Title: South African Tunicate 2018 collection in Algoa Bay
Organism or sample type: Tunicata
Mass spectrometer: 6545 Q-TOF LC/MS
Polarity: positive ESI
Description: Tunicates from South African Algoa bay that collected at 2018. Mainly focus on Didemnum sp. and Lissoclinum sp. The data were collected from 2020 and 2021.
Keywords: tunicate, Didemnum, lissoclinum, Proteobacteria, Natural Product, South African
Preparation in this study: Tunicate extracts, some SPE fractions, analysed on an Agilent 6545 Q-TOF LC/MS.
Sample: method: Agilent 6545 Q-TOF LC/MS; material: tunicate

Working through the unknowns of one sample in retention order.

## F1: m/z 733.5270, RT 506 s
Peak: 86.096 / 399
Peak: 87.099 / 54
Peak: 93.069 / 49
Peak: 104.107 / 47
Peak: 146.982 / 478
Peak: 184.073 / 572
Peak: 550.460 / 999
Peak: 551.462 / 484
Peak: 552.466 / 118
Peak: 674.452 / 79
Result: Tentatively the lipid SM 35:4;O2 (C40H75N2O6P, [M+Na]+).
Assigned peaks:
86.096: C5H12N+
93.069: C7H9+
104.107: C5H14NO+
146.982: C2H5NaO4P+
674.452: C37H66NNaO6P+

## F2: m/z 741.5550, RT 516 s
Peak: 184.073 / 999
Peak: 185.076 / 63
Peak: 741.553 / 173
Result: Tentative formulas, best first: C41H78N2O7P+ (100% of fragment height). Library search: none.

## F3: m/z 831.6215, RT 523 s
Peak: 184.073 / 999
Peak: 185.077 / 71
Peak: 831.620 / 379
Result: Tentative composition C45H88N2O9P+.

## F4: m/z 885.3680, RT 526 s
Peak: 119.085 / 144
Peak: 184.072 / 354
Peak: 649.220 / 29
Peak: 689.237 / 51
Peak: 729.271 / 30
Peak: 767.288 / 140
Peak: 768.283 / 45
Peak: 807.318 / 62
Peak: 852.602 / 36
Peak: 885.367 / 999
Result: Neutral losses: C6H6 to 807.318. Small ions: 119.085 C9H11+. Formula: undetermined. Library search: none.

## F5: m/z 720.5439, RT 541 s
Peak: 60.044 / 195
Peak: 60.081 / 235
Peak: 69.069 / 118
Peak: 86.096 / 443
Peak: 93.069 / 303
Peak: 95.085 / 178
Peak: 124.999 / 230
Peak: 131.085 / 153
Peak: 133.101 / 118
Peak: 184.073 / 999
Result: Small ions: 133.101 C10H13+, 131.085 C10H11+, 95.085 C7H11+, 93.069 C7H9+, 86.096 C5H12N+, 69.069 C5H9+, 60.081 C3H10N+, 60.044 C2H6NO+. Formula: undetermined. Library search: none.

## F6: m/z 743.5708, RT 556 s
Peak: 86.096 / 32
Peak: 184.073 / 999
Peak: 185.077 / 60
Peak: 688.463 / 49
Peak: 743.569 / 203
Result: Tentative composition C41H80N2O7P+. Another ion of the same compound would help confirm this.

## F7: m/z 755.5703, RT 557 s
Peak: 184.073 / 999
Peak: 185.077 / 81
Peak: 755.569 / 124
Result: Tentatively the lipid PC O-34:5 (C42H76NO7P, [M+NH4]+). Another ion of the same compound would help confirm this.

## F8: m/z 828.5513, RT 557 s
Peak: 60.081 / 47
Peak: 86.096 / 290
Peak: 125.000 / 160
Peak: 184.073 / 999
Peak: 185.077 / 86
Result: Likely the lipid PC 40:9 (C48H78NO8P, [M+H]+).
Assigned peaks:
60.081: C3H10N+
86.096: C5H12N+
125.000: C2H6O4P+
